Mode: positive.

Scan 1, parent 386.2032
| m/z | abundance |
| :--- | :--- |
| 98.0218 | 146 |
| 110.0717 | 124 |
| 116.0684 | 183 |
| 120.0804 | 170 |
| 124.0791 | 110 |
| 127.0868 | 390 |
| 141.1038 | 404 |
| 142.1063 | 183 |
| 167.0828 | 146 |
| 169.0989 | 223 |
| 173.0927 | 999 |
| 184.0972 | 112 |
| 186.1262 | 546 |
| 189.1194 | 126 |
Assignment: Likely formula C16H27N5O6 ([M+H]+, ion C16H28N5O6+). This scan alone may not settle the call. RT = 46 s.
Possible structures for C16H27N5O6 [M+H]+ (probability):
CC(C)C(NC(=O)C(N)CC(N)=O)C(=O)N1CCCC1C(=O)NCC(=O)O (in silico) (0.17)
not listed (0.83)
Peaks:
110.0717 C5H8N3+
120.0804 C8H10N+
127.0868 C6H11N2O+
141.1038 C7H13N2O+
167.0828 C8H11N2O2+
169.0989 C8H13N2O2+
173.0927 C7H13N2O3+
184.0972 C9H14NO3+

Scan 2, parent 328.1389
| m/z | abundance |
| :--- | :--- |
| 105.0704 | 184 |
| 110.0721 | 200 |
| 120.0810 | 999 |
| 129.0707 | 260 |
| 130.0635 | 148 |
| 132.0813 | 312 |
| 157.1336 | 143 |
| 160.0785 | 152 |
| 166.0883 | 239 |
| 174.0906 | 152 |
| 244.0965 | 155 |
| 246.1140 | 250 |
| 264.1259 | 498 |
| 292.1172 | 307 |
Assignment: Tentative composition C15H22NO7+. RT = 46 s.
Peaks:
105.0704 C8H9+
120.0810 C8H10N+
129.0707 C10H9+
132.0813 C9H10N+
166.0883 C9H12NO2+
174.0906 C11H12NO+
244.0965 C14H14NO3+
246.1140 C14H16NO3+
264.1259 C14H18NO4+
292.1172 C15H18NO5+

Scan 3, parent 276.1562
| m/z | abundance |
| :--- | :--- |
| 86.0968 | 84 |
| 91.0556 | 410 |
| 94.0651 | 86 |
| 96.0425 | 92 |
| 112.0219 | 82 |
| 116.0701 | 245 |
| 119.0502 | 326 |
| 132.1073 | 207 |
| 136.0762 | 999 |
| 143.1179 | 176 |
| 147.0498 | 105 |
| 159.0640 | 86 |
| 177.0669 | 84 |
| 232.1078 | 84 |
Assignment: Low-mass fragments fit 116.0701 C5H10NO2+, 86.0968 C5H12N+. Formula: undetermined. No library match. RT = 62 s

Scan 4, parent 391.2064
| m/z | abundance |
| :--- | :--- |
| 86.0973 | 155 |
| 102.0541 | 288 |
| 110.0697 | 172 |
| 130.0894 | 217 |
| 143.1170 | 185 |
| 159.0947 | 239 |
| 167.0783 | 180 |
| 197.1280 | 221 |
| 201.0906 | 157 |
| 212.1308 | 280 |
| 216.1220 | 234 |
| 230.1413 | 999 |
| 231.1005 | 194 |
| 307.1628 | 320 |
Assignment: Low-mass fragments fit 102.0541 C4H8NO2+, 86.0973 C5H12N+. Formula: undetermined. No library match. RT = 95 s

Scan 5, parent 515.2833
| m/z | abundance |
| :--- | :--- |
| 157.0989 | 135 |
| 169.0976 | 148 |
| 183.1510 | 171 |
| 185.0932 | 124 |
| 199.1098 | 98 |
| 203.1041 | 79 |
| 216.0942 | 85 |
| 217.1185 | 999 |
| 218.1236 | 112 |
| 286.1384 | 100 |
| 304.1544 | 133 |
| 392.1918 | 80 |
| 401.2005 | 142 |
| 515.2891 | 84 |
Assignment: Formula: undetermined. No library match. RT = 101 s

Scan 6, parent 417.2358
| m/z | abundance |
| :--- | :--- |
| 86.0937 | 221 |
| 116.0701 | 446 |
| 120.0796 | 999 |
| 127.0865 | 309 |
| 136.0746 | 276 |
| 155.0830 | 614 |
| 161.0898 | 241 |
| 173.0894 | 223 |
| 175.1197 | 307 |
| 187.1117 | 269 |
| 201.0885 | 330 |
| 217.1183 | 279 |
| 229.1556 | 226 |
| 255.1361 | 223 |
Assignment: Low-mass fragments fit 116.0701 C5H10NO2+. Formula: undetermined. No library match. RT = 101 s

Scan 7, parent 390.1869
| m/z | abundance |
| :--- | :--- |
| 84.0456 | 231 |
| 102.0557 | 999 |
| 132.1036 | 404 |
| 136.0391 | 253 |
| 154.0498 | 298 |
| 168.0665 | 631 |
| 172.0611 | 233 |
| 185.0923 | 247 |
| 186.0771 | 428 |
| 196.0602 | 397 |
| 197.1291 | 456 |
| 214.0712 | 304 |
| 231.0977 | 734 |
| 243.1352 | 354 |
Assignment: Likely formula C16H27N3O8 ([M+H]+, ion C16H28N3O8+). RT = 104 s.
Peaks:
84.0456 C4H6NO+
102.0557 C4H8NO2+
132.1036 C6H14NO2+
136.0391 C7H6NO2+
154.0498 C7H8NO3+
168.0665 C8H10NO3+
172.0611 C7H10NO4+
185.0923 C8H13N2O3+
186.0771 C8H12NO4+
196.0602 C9H10NO4+
197.1291 C10H17N2O2+
214.0712 C9H12NO5+
231.0977 C9H15N2O5+
243.1352 C11H19N2O4+

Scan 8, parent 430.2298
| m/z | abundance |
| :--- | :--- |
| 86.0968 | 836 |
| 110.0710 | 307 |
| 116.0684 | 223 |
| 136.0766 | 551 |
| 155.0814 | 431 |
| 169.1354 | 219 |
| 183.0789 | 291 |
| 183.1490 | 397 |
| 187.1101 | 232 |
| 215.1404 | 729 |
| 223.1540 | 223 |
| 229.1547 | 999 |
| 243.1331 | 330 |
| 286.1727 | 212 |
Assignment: Low-mass fragments fit 169.1354 C9H17N2O+, 86.0968 C5H12N+. Formula: undetermined. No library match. RT = 106 s

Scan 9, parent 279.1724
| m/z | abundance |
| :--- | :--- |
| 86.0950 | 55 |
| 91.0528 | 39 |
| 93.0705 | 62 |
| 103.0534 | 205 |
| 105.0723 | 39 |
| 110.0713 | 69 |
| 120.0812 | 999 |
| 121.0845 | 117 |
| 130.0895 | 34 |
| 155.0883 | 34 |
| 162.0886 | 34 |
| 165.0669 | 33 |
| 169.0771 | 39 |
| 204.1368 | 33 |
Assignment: [M+H]+ of C15H22N2O3; a weak lead is 2-[[(2S)-2-amino-3-phenylpropanoyl]amino]hexanoic acid, CCCCC(NC(=O)C(N)Cc1ccccc1)C(=O)O or something close to it. RT = 114 s.
Peaks:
86.0950 C5H12N+
93.0705 C7H9+
103.0534 C8H7+
120.0812 C8H10N+

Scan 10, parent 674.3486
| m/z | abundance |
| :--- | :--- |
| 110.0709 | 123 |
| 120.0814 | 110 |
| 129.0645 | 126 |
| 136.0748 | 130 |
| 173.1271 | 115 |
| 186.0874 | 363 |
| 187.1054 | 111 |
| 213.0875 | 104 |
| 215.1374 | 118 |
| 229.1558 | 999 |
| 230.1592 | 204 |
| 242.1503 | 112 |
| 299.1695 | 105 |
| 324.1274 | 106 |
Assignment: Low-mass fragments fit 120.0814 C8H10N+. Formula: undetermined. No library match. RT = 121 s

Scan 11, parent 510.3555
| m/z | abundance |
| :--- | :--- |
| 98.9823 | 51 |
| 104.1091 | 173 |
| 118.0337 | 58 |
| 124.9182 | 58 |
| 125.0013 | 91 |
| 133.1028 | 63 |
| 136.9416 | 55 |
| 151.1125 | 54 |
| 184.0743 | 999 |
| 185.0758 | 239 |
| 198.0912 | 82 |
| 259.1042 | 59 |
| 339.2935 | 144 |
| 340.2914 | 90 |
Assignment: Likely formula C25H52NO7P ([M+H]+, ion C25H53NO7P+). RT = 224 s.
Peaks:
125.0013 C2H6O4P+
133.1028 C10H13+
151.1125 C10H15O+

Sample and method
Organism or sample type: Mus musculus
Instrument: impact
Genotype: ApoE knockout
Material: feces
Project: ApoE-Knockout Mice Hypoxia Antibiotics
Keywords: Fecal, Mouse, Hypoxia
